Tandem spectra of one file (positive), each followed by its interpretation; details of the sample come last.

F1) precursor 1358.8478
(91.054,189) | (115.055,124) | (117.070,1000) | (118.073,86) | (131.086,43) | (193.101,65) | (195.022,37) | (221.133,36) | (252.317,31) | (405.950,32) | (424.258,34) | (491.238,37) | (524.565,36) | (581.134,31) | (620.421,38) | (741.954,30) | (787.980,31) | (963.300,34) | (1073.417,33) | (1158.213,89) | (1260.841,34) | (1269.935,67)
By mass alone: 117.070 C9H9+, 115.055 C9H7+, 91.054 C7H7+. Possible markers: 91.054 (benzyl or tropylium). Retention time: 67.9 min.

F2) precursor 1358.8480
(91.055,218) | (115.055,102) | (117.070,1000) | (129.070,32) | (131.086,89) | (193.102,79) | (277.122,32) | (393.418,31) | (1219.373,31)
By mass alone: 131.086 C10H11+, 117.070 C9H9+, 115.055 C9H7+, 91.055 C7H7+. Possible markers: 91.055 (benzyl or tropylium). Retention time: 68.0 min.

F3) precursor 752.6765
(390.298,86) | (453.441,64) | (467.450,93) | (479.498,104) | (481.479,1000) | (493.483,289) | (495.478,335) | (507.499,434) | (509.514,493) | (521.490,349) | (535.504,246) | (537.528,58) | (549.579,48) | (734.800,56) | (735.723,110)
Ion formula C46H90NO6+; adduct and structure open. This scan alone may not settle the call. Retention time: 68.0 min.

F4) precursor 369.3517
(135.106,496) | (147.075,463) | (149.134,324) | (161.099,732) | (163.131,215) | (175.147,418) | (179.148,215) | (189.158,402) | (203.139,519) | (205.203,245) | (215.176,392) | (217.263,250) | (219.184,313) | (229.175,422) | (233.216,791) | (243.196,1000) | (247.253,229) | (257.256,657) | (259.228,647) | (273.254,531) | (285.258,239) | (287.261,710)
Ion formula C27H45+; adduct and structure open. This scan alone may not settle the call. Much of the strong signal is not assigned to this ion. Retention time: 68.0 min.

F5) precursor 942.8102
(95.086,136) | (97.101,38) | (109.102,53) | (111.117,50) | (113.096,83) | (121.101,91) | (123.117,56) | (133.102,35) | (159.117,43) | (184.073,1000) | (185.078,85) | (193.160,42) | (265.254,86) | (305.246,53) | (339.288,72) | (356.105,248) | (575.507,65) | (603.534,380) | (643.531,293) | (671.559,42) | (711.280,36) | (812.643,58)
By mass alone: 123.117 C9H15+, 121.101 C9H13+, 113.096 C7H13O+, 111.117 C8H15+, 109.102 C8H13+, 95.086 C7H11+. Retention time: 68.1 min.

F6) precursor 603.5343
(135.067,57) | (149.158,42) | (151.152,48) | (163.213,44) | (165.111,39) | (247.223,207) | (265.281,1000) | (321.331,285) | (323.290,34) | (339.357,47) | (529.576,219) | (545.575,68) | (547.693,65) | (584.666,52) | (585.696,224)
Best ion formula, uncertain: C39H71O4+. Retention time: 68.1 min.

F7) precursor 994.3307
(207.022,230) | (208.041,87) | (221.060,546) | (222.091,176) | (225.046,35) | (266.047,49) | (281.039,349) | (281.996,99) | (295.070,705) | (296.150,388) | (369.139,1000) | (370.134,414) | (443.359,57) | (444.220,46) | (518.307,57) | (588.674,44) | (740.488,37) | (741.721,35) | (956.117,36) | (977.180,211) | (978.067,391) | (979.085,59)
Reads as siloxane background ion. This scan alone may not settle the call. Estimated probability 0.93. Retention time: 68.2 min.

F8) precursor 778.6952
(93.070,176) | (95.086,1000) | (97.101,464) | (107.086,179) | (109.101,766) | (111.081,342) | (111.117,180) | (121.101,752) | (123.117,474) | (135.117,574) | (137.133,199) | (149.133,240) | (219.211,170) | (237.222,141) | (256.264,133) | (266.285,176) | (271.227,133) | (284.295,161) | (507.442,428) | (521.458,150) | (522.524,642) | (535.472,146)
Best ion formula, uncertain: C48H92NO6+. Class: Glycerolipids. Estimated probability 0.79. Retention time: 68.2 min.
Peak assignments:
- 93.070 C7H9+
- 95.086 C7H11+
- 97.101 C7H13+
- 107.086 C8H11+
- 109.101 C8H13+
- 111.081 C7H11O+
- 111.117 C8H15+
- 121.101 C9H13+
- 123.117 C9H15+
- 135.117 C10H15+
- 137.133 C10H17+
- 149.133 C11H17+
- 219.211 C16H27+
- 237.222 C16H29O+
- 256.264 C16H34NO+
- 266.285 C18H36N+
- 271.227 C16H31O3+
- 284.295 C18H38NO+
- 507.442 C32H59O4+
- 521.458 C33H61O4+
- 522.524 C34H68NO2+
- 535.472 C34H63O4+

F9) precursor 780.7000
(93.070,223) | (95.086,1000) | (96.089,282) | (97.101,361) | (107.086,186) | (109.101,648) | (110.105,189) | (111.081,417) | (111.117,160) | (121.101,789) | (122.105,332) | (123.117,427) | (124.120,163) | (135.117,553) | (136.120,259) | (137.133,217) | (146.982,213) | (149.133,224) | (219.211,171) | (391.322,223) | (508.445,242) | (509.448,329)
By mass alone: 149.133 C11H17+, 137.133 C10H17+, 135.117 C10H15+, 123.117 C9H15+, 121.101 C9H13+, 111.117 C8H15+, 109.101 C8H13+, 107.086 C8H11+, 97.101 C7H13+, 95.086 C7H11+, 93.070 C7H9+. Retention time: 68.4 min.

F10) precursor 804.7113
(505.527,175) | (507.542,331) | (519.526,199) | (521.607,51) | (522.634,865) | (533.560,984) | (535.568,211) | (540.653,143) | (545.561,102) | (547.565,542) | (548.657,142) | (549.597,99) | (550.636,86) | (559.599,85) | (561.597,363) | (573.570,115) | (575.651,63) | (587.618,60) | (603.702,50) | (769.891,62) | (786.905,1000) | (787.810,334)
Ion formula C50H94NO6+; adduct and structure open. This scan alone may not settle the call. Retention time: 68.4 min.

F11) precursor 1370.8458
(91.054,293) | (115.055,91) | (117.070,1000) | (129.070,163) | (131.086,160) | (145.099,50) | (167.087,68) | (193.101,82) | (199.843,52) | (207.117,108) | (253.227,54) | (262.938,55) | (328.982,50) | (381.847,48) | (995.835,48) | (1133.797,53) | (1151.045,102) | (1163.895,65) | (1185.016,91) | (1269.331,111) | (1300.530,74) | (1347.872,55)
By mass alone: 167.087 C13H11+, 131.086 C10H11+, 129.070 C10H9+, 117.070 C9H9+, 115.055 C9H7+, 91.054 C7H7+. Possible markers: 91.054 (benzyl or tropylium). Retention time: 68.5 min.

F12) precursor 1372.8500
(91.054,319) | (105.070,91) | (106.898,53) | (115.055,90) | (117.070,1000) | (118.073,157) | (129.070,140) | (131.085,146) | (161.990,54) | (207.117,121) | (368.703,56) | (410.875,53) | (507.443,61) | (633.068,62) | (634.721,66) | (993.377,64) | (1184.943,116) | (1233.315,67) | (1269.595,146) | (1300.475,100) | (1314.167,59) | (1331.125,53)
By mass alone: 131.085 C10H11+, 129.070 C10H9+, 117.070 C9H9+, 115.055 C9H7+, 105.070 C8H9+, 91.054 C7H7+. Possible markers: 91.054 (benzyl or tropylium). Retention time: 68.5 min.

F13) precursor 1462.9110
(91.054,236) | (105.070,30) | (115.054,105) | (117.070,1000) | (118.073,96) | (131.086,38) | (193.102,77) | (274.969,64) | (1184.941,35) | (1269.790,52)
By mass alone: 117.070 C9H9+, 115.054 C9H7+, 91.054 C7H7+. Possible markers: 91.054 (benzyl or tropylium). Retention time: 68.6 min.

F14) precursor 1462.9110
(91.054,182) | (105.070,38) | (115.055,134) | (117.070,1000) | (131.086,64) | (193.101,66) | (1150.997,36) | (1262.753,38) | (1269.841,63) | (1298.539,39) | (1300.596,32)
By mass alone: 131.086 C10H11+, 117.070 C9H9+, 115.055 C9H7+, 91.054 C7H7+. Possible markers: 91.054 (benzyl or tropylium). Retention time: 68.6 min.

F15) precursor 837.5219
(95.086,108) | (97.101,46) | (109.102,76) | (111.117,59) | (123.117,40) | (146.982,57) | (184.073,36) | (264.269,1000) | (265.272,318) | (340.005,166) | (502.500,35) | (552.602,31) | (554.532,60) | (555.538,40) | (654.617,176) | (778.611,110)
By mass alone: 111.117 C8H15+, 109.102 C8H13+, 95.086 C7H11+. Retention time: 68.6 min.

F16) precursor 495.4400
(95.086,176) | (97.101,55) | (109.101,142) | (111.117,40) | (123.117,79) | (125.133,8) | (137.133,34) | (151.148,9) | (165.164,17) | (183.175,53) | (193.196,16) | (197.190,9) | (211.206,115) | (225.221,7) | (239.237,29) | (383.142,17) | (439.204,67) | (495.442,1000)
Best ion formula, uncertain: C31H59O4+. Retention time: 68.7 min.
Peak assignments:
- 95.086 C7H11+
- 97.101 C7H13+
- 109.101 C8H13+
- 111.117 C8H15+
- 123.117 C9H15+
- 125.133 C9H17+
- 137.133 C10H17+
- 151.148 C11H19+
- 165.164 C12H21+
- 183.175 C12H23O+
- 193.196 C14H25+
- 197.190 C13H25O+
- 211.206 C14H27O+
- 239.237 C16H31O+
- 495.442 C31H59O4+ precursor

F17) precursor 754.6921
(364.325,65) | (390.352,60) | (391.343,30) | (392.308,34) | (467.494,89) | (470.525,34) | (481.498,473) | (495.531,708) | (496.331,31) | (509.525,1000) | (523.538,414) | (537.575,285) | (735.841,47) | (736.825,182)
Best ion formula, uncertain: C46H92NO6+. Retention time: 68.8 min.

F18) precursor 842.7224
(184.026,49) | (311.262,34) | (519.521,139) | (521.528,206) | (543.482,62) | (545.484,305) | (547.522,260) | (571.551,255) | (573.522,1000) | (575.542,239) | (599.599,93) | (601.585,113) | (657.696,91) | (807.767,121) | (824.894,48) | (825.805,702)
Best ion formula, uncertain: C53H96NO6+. Class: Glycerolipids. Estimated probability 0.83. Retention time: 68.9 min.
Peak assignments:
- 521.528 C35H69O2+
- 545.484 C35H63NO3+•
- 547.522 C40H67+
- 573.522 C38H69O3+
- 575.542 C38H71O3+
- 599.599 C38H79O4+
- 657.696 C46H89O+

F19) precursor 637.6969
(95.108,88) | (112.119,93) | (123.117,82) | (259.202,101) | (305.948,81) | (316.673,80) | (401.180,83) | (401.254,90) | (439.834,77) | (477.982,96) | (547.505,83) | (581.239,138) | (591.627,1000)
Reads as inorganic or metal-containing ion. Estimated probability 0.80. Retention time: 68.9 min.

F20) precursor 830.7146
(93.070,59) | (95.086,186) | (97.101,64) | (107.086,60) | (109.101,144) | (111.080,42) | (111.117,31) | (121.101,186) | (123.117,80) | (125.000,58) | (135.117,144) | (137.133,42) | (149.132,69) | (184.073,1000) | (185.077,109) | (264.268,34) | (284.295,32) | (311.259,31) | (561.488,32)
By mass alone: 149.132 C11H17+, 135.117 C10H15+, 123.117 C9H15+, 121.101 C9H13+, 109.101 C8H13+, 107.086 C8H11+, 97.101 C7H13+, 95.086 C7H11+, 93.070 C7H9+. Retention time: 68.9 min.

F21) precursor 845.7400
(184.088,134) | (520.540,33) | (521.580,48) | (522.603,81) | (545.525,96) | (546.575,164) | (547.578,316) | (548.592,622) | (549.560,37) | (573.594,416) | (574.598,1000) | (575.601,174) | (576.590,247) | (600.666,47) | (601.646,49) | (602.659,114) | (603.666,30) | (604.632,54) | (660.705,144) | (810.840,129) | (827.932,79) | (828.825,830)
Best ion formula, uncertain: C53H98NO6+. The selected precursor is its M+1 isotope peak. Retention time: 68.9 min.

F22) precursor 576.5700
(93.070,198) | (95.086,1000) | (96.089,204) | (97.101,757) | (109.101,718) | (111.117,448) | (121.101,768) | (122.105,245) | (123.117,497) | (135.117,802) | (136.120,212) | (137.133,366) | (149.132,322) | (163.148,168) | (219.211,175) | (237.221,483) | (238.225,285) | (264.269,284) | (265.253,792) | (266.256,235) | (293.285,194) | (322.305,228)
Formula candidates: C38H74NO2+ (78% of fragment height). Assuming C38H74NO2+: peaks explained: 293.285 C20H37O+, 265.253 C18H33O+, 264.269 C18H34N+, 237.221 C16H29O+, 219.211 C16H27+, 163.148 C12H19+, 149.132 C11H17+, 137.133 C10H17+, 135.117 C10H15+, 123.117 C9H15+, 121.101 C9H13+, 111.117 C8H15+, 109.101 C8H13+, 97.101 C7H13+, 95.086 C7H11+, 93.070 C7H9+. Retention time: 69.0 min.

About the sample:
Organism or sample type: Homo sapiens
MS platform: LTQ Orbitrap Velos
Sample: treatment: icMERS-CoV infection; extract: MPLEx chloroform/methanol, lipid phase; time: 48 h; material: primary human airway epithelial cells; method: lipidomics, positive mode, LC-MS/MS, LTQ Orbitrap Velos
Project: Primary human airway epithelial cells lipidome response to an icMERS coronavirus
